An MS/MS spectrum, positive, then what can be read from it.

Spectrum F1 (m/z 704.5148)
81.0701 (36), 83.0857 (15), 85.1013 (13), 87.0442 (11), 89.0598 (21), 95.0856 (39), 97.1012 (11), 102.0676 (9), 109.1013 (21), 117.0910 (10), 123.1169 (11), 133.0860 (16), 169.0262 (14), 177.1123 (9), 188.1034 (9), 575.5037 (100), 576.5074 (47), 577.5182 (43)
Fragments with one fitting formula: 123.1169 C9H15+, 109.1013 C8H13+, 97.1012 C7H13+, 95.0856 C7H11+, 89.0598 C4H9O2+, 87.0442 C4H7O2+, 85.1013 C6H13+, 83.0857 C6H11+, 81.0701 C6H9+. Commonly read as 89.0598 (polyethylene glycol unit), though other structures fit. RT 6.7 min.

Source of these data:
Sample origin: Zea mays
Instrument: Q-Exactive
Preparation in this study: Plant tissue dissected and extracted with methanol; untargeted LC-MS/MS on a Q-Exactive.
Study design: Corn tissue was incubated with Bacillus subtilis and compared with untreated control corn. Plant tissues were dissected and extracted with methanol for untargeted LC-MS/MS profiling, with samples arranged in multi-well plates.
Treatment: untreated control
Extract: methanol
Material: corn plant tissue
Project: Corn-Bacillus Interaction V
